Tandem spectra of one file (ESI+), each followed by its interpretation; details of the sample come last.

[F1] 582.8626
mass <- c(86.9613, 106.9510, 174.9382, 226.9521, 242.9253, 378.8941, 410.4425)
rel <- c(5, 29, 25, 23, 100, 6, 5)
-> Reads as inorganic or metal-containing ion. Estimated probability 0.80. Retention time: 107 s.

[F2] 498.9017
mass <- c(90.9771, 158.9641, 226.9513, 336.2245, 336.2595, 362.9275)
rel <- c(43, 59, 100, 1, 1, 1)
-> Likely salt cluster ion: C7H3O10F6Na6+. Estimated probability 0.96. Retention time: 105 s.

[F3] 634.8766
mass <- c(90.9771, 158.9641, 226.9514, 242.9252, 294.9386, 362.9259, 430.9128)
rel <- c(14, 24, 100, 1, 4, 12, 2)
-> Reads as inorganic or metal-containing ion. Estimated probability 0.80. Retention time: 106 s.

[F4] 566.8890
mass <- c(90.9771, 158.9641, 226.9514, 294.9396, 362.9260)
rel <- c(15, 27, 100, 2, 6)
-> Reads as inorganic or metal-containing ion. Estimated probability 0.80. Retention time: 106 s.

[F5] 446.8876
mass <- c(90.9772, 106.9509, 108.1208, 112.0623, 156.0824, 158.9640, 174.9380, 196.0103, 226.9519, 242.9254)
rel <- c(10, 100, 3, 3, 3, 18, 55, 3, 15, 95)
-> Reads as inorganic or metal-containing ion. Estimated probability 0.80. Retention time: 106 s.

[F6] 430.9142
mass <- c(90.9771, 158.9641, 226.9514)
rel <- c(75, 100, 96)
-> Reads as inorganic or metal-containing ion. Estimated probability 0.80. Retention time: 105 s.

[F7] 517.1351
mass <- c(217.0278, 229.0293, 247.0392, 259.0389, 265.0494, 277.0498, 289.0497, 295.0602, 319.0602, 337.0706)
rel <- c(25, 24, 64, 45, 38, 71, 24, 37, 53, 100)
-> Mass differences fit C6H12O6 to 337.0706. Tentative composition C25H25O12+. This scan alone may not settle the call. Estimated probability 0.63. Retention time: 111 s.

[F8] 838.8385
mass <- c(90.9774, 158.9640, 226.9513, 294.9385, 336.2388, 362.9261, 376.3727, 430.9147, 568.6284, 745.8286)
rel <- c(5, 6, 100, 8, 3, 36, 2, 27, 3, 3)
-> Likely salt cluster ion: C12H8O20F6Na11+. Estimated probability 0.89. Retention time: 106 s.

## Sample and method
Organism: Medinilla magnifica
MS platform: Orbitrap Fusion
Study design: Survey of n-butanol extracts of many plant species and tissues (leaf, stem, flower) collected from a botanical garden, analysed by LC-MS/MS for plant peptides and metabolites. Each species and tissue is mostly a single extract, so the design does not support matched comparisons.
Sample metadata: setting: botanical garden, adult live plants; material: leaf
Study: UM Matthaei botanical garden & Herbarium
